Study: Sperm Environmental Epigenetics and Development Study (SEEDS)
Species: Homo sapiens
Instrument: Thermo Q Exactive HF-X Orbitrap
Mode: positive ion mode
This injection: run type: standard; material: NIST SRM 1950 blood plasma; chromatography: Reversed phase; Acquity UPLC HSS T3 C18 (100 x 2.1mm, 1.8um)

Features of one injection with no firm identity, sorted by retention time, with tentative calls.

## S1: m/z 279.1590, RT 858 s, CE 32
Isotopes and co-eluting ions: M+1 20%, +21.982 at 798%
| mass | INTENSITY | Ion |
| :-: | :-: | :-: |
| 57.0701 | 15 | C4H9+ |
| 84.9595 | 1 |  |
| 149.0235 | 100 | C8H5O3+ |
| 167.0326 | 1 |  |
ID: Tentatively Dibutyl phthalate, CCCCOC(=O)c1ccccc1C(=O)OCCCC or a related isomer (C16H22O4, [M+H]+). (p = 0.55).
Chance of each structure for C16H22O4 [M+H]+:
  Dibutyl phthalate, CCCCOC(=O)c1ccccc1C(=O)OCCCC 55%
  Diisobutyl phthalate, CC(C)COC(=O)c1ccccc1C(=O)OCC(C)C 11%
  not listed 34%

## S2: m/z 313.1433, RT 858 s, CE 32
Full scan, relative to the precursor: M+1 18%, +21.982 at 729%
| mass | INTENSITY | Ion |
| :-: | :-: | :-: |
| 57.0702 | 1 |  |
| 91.0543 | 100 | C7H7+ |
| 149.0234 | 54 | C8H5O3+ |
| 205.0859 | 1 |  |
| 281.0518 | 1 |  |
| 296.9501 | 1 |  |
| 299.0615 | 6 |  |
ID: [M+H]+ of C19H20O4; probably Benzyl butyl phthalate, CCCCOC(=O)c1ccccc1C(=O)OCc1ccccc1 or a near isomer. Likely class: Benzene and substituted derivatives. (p = 0.81).
Chance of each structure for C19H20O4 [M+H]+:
  Benzyl butyl phthalate, CCCCOC(=O)c1ccccc1C(=O)OCc1ccccc1 81%
  not listed 19%

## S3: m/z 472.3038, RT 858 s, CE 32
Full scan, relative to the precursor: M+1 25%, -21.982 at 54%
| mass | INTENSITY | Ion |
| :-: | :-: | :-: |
| 98.0213 | 1 | C2H5NNaO2+ |
| 118.0654 | 1 | C8H8N+ |
| 397.2712 | 7 | C24H38NaO3+ (C2H5NO2 lost) |
| 454.2910 | 8 |  |
| 472.3036 | 100 | C26H43NNaO5+ precursor |
ID: Tentatively glycodeoxycholic acid, CC(CCC(=O)NCC(=O)O)C1CCC2C3CCC4CC(O)CCC4(C)C3CC(O)C12C (C26H43NO5, [M+Na]+). (p = 0.51).
Chance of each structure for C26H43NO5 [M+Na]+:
  glycodeoxycholic acid, CC(CCC(=O)NCC(=O)O)C1CCC2C3CCC4CC(O)CCC4(C)C3CC(O)C12C 51%
  CC(CCC(=O)NCC(=O)O)C1CCC2C3C(O)CC4CCCCC4(C)C3CC(O)C12C (in silico) 5%
  Glycohyodeoxycholic acid, CC(CCC(=O)NCC(=O)O)C1CCC2C3CC(O)C4CC(O)CCC4(C)C3CCC12C 4%
  not listed 40%

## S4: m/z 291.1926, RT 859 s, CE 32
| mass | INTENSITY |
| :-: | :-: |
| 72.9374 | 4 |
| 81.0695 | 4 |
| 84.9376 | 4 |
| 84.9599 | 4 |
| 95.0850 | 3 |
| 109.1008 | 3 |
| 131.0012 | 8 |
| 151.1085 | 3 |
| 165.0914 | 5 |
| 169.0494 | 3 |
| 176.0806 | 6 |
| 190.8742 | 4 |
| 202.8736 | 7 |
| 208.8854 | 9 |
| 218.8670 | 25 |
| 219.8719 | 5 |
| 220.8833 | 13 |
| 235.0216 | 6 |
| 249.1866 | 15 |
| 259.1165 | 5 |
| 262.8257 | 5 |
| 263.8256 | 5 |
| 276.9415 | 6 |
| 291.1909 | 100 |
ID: Low-mass fragments fit 109.1008 C8H13+, 81.0695 C6H9+. The spectrum may be mixed.

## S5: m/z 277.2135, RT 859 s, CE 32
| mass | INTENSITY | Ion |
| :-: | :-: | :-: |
| 55.9349 | 5 |  |
| 57.0705 | 12 | C4H9+ |
| 71.0858 | 10 | C5H11+ |
| 72.9374 | 16 |  |
| 84.9380 | 5 |  |
| 84.9596 | 16 |  |
| 85.1018 | 7 | C6H13+ |
| 89.0598 | 25 |  |
| 90.9482 | 6 |  |
| 102.9482 | 5 |  |
| 151.0978 | 10 |  |
| 179.1079 | 15 |  |
| 190.8744 | 14 |  |
| 191.8812 | 8 |  |
| 206.8687 | 10 |  |
| 207.8787 | 6 |  |
| 208.8829 | 40 |  |
| 209.8919 | 7 |  |
| 218.8711 | 6 |  |
| 224.8791 | 9 |  |
| 230.9229 | 8 |  |
| 235.1696 | 100 | C15H23O2+ (C3H6 lost) |
| 236.8792 | 10 |  |
| 244.9195 | 5 |  |
| 248.8545 | 7 |  |
| 248.9320 | 8 |  |
| 249.1023 | 5 |  |
| 262.9290 | 7 |  |
ID: Ion formula probably C18H29O2+. (p = 0.72) The spectrum may be mixed.

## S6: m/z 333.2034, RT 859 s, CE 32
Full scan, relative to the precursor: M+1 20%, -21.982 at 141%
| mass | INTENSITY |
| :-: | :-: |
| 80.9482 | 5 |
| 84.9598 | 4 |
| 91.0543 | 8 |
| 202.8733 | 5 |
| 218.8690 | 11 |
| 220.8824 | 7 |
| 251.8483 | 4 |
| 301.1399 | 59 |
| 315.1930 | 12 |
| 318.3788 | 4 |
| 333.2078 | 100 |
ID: Neutral losses: H2O to 315.1930. Low-mass fragments fit 91.0543 C7H7+.

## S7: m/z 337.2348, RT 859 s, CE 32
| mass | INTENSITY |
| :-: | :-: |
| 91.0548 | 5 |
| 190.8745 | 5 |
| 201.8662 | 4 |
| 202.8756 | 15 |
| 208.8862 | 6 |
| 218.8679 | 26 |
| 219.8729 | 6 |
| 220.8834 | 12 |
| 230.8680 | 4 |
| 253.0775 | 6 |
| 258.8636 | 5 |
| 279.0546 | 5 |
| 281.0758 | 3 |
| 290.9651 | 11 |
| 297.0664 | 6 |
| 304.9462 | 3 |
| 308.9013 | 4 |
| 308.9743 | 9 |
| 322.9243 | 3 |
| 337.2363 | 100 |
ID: Ion formula C18H34NaO4+; adduct and structure open. Another ion of the same compound would help confirm this. The spectrum may be mixed.

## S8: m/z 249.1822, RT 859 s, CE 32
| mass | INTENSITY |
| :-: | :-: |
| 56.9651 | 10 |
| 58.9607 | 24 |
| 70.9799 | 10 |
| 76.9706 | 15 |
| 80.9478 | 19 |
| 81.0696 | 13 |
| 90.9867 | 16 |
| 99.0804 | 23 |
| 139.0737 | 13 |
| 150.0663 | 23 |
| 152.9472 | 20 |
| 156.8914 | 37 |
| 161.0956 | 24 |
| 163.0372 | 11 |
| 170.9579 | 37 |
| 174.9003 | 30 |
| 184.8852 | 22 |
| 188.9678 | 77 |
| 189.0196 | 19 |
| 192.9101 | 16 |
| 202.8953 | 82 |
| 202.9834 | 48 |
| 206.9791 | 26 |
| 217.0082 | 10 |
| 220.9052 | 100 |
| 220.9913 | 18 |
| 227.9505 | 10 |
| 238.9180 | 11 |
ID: Likely inorganic or metal-containing ion. Possibly formed in the source. (p = 0.80) The spectrum may be mixed.

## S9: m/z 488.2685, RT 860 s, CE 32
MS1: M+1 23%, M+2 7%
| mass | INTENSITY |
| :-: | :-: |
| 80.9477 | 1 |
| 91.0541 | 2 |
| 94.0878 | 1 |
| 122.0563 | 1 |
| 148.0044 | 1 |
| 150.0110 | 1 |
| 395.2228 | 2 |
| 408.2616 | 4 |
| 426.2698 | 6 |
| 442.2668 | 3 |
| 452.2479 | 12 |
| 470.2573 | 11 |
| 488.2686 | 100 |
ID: Neutral losses: H2O to 470.2573, 2 H2O to 452.2479. Low-mass fragments fit 91.0541 C7H7+. Possible markers: 91.0541 (benzyl or tropylium).

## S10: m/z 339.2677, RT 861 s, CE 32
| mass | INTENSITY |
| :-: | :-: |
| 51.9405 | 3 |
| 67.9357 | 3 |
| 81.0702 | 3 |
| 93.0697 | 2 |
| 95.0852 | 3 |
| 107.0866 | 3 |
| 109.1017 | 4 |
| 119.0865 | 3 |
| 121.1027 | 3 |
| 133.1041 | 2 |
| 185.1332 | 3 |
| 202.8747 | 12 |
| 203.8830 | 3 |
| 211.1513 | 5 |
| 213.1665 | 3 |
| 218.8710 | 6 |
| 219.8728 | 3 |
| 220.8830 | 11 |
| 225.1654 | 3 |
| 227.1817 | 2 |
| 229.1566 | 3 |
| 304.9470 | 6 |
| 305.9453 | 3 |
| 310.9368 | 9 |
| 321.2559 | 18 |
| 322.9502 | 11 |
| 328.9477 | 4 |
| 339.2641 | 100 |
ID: Low-mass fragments fit 109.1017 C8H13+, 95.0852 C7H11+, 93.0697 C7H9+, 81.0702 C6H9+. The spectrum may be mixed.

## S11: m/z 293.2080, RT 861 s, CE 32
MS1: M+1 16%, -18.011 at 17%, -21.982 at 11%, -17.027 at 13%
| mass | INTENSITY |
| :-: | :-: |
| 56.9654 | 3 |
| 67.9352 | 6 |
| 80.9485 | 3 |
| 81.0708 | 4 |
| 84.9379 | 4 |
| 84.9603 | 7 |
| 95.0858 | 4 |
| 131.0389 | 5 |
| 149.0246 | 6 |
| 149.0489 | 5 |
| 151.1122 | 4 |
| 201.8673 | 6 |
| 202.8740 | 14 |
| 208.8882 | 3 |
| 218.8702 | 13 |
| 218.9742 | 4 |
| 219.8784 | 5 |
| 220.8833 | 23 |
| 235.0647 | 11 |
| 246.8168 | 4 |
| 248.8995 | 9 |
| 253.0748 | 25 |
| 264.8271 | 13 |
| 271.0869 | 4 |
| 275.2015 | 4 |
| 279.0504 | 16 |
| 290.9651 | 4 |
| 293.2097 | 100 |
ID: Likely inorganic or metal-containing ion. This scan alone may not settle the call. (p = 0.78)

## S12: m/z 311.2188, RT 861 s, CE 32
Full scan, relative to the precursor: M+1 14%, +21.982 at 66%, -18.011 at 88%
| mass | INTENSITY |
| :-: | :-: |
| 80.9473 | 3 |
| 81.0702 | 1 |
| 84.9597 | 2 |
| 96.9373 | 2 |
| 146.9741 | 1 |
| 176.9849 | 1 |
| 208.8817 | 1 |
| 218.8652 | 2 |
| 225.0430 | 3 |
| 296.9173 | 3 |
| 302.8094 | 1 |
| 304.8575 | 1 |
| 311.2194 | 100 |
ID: Ion formula probably C16H32NaO4+. This scan alone may not settle the call.

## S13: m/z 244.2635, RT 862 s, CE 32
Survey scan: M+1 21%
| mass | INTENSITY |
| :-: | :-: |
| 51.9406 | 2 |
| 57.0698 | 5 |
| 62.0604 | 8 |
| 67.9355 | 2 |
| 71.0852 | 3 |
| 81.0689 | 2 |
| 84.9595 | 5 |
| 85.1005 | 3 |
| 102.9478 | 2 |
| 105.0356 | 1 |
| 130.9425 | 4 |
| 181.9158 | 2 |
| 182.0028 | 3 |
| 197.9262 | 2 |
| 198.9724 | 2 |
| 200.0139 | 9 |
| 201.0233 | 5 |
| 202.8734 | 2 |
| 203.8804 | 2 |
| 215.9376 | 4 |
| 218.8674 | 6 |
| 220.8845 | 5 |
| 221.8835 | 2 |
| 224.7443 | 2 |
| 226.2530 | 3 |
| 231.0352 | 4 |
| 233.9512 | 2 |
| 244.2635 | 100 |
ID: C15H34NO+; most likely C15H33NO as [M+H]+. No structure assigned.

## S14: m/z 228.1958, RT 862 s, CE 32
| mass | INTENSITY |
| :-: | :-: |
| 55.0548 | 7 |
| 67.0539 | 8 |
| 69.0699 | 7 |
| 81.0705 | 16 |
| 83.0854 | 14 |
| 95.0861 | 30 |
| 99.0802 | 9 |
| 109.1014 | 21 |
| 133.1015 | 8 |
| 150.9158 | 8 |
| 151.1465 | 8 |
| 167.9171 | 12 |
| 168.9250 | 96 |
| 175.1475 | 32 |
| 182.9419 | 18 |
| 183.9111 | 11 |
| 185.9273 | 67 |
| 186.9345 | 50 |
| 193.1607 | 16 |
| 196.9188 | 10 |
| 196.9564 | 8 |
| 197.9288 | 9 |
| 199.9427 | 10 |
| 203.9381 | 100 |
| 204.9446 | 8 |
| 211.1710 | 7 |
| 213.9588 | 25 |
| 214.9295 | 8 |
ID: Ion formula probably C13H26NO2+. The call may need more than this one scan. Much of the strong signal is not assigned to this ion. The spectrum may be mixed.

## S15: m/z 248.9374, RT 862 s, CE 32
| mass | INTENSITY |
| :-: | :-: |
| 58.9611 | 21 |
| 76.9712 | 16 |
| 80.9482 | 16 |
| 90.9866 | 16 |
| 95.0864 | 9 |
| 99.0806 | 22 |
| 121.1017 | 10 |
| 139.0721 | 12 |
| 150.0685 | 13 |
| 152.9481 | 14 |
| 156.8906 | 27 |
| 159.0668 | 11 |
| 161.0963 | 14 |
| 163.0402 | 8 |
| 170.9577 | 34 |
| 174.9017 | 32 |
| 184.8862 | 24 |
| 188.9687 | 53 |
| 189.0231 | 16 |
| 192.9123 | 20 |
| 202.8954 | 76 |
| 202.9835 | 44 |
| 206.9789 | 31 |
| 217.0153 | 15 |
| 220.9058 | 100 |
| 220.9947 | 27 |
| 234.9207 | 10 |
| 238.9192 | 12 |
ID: Likely inorganic or metal-containing ion. (p = 0.80) The spectrum may be mixed.
